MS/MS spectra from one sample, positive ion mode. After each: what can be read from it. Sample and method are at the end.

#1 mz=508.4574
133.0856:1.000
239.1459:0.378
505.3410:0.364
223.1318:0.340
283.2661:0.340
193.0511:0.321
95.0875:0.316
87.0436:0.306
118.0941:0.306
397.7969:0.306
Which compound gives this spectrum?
Ion formula probably C28H62NO6+. Some main peaks are unassigned, so the spectrum may be mixed. RT 10.2 min.

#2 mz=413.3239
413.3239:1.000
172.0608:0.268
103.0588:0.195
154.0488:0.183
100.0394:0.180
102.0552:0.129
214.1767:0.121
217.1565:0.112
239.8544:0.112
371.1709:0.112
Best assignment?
Small ions: 102.0552 C4H8NO2+, 100.0394 C4H6NO2+. No formula scored well. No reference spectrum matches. RT 8.7 min.

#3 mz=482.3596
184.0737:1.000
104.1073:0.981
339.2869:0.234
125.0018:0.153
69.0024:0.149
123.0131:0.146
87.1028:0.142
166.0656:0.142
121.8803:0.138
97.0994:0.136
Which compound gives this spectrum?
Small ions: 104.1073 C5H14NO+. Possible markers: 104.1073 (choline). No formula scored well. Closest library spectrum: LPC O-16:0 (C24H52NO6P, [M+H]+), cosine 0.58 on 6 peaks; too weak to name it. RT 7.0 min.

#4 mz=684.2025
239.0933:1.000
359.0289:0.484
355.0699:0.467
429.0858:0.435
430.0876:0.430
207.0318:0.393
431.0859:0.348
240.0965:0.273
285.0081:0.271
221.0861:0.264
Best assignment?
Likely siloxane background ion. This scan alone may not settle the call. RT 12.1 min.

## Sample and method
Organism or sample type: Mus musculus
Instrument: maXis
Study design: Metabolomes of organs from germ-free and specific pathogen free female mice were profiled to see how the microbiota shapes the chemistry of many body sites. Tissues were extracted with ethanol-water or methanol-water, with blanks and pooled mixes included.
Health: healthy
Genotype: specific pathogen free
Method: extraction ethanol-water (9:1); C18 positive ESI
Sex: female
Extract: ethanol-water (9:1)
Study: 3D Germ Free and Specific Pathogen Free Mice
Tags: mouse
